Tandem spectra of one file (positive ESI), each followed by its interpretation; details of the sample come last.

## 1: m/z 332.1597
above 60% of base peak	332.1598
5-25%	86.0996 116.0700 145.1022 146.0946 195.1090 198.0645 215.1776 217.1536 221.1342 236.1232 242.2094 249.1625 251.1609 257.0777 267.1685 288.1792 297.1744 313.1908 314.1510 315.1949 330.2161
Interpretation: Neutral losses: H2O to 314.1510. By mass alone: 116.0700 C5H10NO2+. Observed at 3.6 min.

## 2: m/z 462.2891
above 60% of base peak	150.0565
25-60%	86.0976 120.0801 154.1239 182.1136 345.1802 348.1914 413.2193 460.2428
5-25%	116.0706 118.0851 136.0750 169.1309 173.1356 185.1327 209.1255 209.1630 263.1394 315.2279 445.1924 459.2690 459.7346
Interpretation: Best ion formula, uncertain: C23H41N3NaO5+. Another ion of the same compound would help confirm this. Observed at 3.7 min.

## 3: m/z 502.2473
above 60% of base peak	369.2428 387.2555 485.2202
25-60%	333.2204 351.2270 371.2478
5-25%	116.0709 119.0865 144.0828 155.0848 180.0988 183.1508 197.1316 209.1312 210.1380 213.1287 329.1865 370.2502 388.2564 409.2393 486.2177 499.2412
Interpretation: Best ion formula, uncertain: C24H40NO8S+. This scan alone may not settle the call. Confidence 0.52. Observed at 4.4 min.
Fragment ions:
155.0848: C12H11+
197.1316: C15H17+
209.1312: C16H17+
213.1287: C12H21OS+
369.2428: C21H37O3S+
387.2555: C21H39O4S+
409.2393: C23H37O4S+ loss of CH3NO4
485.2202: C24H37O8S+ loss of NH3
486.2177: C23H36NO8S+ loss of CH4

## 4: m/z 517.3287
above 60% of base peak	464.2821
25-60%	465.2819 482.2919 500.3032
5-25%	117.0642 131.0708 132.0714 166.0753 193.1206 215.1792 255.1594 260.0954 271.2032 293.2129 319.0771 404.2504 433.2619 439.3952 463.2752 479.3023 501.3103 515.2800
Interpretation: Best ion formula, uncertain: C26H49N2O6S+. Confidence 0.71. Observed at 5.4 min.
Structure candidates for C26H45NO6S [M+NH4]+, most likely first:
Taurodeoxycholic acid, CC(CCC(=O)NCCS(=O)(=O)O)C1CCC2C3CCC4CC(O)CCC4(C)C3CC(O)C12C 0.17
CC(CCC(=O)C(CN)S(=O)(=O)O)C1CCC2C3C(O)CC4CC(O)CCC4(C)C3CCC12C 0.04
not listed 0.79
Fragment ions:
131.0708: C6H11O3+
193.1206: C12H17O2+
215.1792: C16H23+
255.1594: C14H23O4+
260.0954: C11H18NO4S+
271.2032: C19H27O+
293.2129: C15H33O3S+
404.2504: C23H36N2O2S+•
433.2619: C22H41O6S+ loss of C4H8N2
463.2752: C26H41NO4S+•
464.2821: C26H42NO4S+ loss of 2 H2O + NH3
482.2919: C26H44NO5S+ loss of H2O + NH3
500.3032: C26H46NO6S+ loss of NH3
501.3103: C26H47NO6S+•

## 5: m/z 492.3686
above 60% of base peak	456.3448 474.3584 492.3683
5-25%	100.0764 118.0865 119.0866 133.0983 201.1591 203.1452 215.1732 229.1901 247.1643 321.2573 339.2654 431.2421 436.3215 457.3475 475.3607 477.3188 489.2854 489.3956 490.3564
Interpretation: Ion C29H50NO5+, likely [M+H]+ of C29H49NO5; structure open. Likely class: Steroids and steroid derivatives. Confidence 0.71. Observed at 6.2 min.
Structure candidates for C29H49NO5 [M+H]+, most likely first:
COC(=O)C(C)CNC(=O)CCC(C)C1CCC2C3C(O)CC4CC(O)CCC4(C)C3CCC12C 0.08
CCOC(=O)CCNC(=O)CCC(C)C1CCC2C3C(O)CC4CC(O)CCC4(C)C3CCC12C 0.06
CCN(CCC(=O)O)C(=O)CCC(C)C1CCC2C3C(O)CC4CC(O)CCC4(C)C3CCC12C 0.04
CC(CCC(=O)NCCCCC(=O)O)C1CCC2C3CC(O)C4CC(O)CCC4(C)C3CCC12C (in silico) 0.04
not listed 0.78
Fragment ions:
100.0764: C5H10NO+
118.0865: C5H12NO2+
456.3448: C29H46NO3+ loss of 2 H2O
474.3584: C29H48NO4+ loss of H2O
492.3683: C29H50NO5+ precursor

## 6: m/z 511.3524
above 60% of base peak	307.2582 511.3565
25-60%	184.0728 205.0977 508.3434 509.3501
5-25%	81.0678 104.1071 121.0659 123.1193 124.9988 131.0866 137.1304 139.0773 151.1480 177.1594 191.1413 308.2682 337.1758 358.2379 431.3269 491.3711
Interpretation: By mass alone: 151.1480 C11H19+, 104.1071 C5H14NO+. Observed at 7.4 min.

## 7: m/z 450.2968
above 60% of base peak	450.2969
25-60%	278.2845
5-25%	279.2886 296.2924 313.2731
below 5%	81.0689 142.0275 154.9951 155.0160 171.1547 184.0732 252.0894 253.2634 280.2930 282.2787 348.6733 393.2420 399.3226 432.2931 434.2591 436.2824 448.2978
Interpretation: Best ion formula, uncertain: C22H45NO6P+. This scan alone may not settle the call. Confidence 0.81. Observed at 7.6 min.
Fragment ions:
81.0689: C6H9+
184.0732: C5H15NO4P+
278.2845: C19H36N+
282.2787: C18H36NO+
296.2924: C19H38NO+
313.2731: C19H37O3+
436.2824: C21H43NO6P+ loss of CH2
450.2969: C22H45NO6P+ precursor

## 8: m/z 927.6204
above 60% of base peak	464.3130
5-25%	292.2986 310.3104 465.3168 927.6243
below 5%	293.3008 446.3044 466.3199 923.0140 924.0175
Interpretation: Tentatively the lipid LPE O-18:2 (C23H46NO6P, [2M+H]+). Another ion of the same compound would help confirm this. Confidence 0.50. Observed at 8.0 min.
Fragment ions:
292.2986: C20H38N+
310.3104: C20H40NO+
927.6243: C46H93N2O12P2+ precursor

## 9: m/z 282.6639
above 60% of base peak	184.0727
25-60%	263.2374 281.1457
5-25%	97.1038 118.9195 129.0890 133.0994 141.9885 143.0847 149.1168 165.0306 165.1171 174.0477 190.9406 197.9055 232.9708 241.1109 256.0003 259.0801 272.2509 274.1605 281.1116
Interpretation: No confident match or formula. Observed at 8.0 min.

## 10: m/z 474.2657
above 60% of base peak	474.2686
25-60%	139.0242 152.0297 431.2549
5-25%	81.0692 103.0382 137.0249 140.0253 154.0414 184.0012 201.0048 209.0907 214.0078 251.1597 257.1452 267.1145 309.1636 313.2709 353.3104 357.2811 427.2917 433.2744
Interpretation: By mass alone: 103.0382 C4H7O3+, 81.0692 C6H9+. Observed at 8.2 min.

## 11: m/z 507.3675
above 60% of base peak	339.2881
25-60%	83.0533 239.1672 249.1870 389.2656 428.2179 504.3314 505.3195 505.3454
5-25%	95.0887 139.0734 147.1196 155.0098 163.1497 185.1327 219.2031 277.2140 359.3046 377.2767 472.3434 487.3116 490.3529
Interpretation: Best ion formula, uncertain: C30H51O6+. Some main peaks are unassigned, so the spectrum may be mixed. Observed at 8.3 min.

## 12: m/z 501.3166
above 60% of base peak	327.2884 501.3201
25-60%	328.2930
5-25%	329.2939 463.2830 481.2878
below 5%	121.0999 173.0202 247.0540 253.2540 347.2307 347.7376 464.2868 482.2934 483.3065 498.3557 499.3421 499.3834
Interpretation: Best ion formula, uncertain: C30H45O6+. This scan alone may not settle the call. Confidence 0.62. Observed at 8.5 min.
Fragment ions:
327.2884: C20H39O3+
501.3201: C30H45O6+ precursor

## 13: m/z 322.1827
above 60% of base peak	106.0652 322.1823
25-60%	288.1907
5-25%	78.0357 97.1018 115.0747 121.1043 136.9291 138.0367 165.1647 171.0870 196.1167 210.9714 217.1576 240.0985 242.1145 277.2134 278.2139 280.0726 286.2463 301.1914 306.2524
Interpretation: By mass alone: 106.0652 C7H8N+, 97.1018 C7H13+. Observed at 8.6 min.

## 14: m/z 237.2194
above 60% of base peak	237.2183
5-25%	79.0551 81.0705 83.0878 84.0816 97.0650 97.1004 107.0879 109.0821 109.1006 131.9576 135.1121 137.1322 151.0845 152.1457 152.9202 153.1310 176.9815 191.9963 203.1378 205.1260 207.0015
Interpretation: By mass alone: 137.1322 C10H17+, 109.1006 C8H13+, 97.1004 C7H13+. Observed at 8.8 min.

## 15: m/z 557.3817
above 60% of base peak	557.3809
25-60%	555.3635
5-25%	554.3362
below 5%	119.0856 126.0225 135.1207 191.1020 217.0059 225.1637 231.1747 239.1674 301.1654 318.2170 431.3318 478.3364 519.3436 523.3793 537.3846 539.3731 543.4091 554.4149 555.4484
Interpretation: Best ion formula, uncertain: C34H53O6+. Observed at 9.3 min.

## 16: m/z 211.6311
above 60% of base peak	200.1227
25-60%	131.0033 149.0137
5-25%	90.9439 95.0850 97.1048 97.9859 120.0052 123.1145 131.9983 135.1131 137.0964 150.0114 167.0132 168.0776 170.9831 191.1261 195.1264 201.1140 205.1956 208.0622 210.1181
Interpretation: Unassigned. Observed at 9.4 min.

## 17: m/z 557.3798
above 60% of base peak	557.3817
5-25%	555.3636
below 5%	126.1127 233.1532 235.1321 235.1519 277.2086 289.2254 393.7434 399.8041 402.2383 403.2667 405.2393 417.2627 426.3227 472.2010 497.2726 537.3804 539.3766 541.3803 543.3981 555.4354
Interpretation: Not annotated. Observed at 10.2 min.

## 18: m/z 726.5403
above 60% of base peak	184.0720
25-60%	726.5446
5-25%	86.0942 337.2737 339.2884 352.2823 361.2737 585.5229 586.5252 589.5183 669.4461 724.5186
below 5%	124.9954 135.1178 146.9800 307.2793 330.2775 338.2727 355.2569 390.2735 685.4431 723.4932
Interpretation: Best ion formula, uncertain: C41H77NO7P+. Likely class: Glycerophospholipids. Confidence 0.79. Observed at 10.2 min.
Fragment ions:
184.0720: C5H15NO4P+
337.2737: C21H37O3+
339.2884: C21H39O3+
352.2823: C21H38NO3+
361.2737: C23H37O3+
585.5229: C39H69O3+
589.5183: C38H69O4+
726.5446: C41H77NO7P+ precursor

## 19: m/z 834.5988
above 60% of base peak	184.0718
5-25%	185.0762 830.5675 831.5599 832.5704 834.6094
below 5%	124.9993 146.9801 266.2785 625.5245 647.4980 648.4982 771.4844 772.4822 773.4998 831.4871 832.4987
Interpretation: Probably PC 40:6, C48H84NO8P, as [M+H]+. This scan alone may not settle the call. Confidence 0.76. Observed at 10.9 min.
Fragment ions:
124.9993: C2H6O4P+
184.0718: C5H15NO4P+
647.4980: C36H72O7P+

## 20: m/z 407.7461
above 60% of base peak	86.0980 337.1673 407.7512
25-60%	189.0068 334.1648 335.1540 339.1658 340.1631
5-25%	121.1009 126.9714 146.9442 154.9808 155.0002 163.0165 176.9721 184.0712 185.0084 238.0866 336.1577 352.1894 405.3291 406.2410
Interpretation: By mass alone: 121.1009 C9H13+. Observed at 11.2 min.

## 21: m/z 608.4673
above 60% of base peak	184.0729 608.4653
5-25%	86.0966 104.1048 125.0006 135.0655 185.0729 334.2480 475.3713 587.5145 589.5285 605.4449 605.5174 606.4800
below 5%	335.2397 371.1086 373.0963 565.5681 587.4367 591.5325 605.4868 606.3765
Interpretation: Best ion formula, uncertain: C32H67NO7P+. Likely class: Glycerophospholipids. Confidence 0.70. Observed at 11.5 min.
Fragment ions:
86.0966: C5H12N+
125.0006: C2H6O4P+
135.0655: C5H11O4+
184.0729: C5H15NO4P+
334.2480: C17H37NO3P+
608.4653: C32H67NO7P+ precursor

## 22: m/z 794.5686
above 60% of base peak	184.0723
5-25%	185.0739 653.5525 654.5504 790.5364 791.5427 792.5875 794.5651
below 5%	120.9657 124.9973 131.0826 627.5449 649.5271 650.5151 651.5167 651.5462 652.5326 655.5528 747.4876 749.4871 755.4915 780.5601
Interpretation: Best ion formula, uncertain: C45H81NO8P+. This scan alone may not settle the call. Confidence 0.68. Observed at 11.6 min.
Fragment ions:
184.0723: C5H15NO4P+
627.5449: C38H76O4P+
649.5271: C40H74O4P+
653.5525: C43H73O4+
794.5651: C45H81NO8P+ precursor

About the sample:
Source: Mus musculus
Mass spectrometer: maXis
Preparation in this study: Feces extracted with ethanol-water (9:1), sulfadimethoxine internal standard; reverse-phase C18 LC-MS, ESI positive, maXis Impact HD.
This injection: time: 11 months; method: reverse phase C18, ESI positive, maXis Impact HD; antibiotics: none; extract: ethanol-water (9:1); strain: C57Bl/6; treatment: high-fat diet; health: NASH, obesity, HCC; material: feces; genotype: wild type
Project: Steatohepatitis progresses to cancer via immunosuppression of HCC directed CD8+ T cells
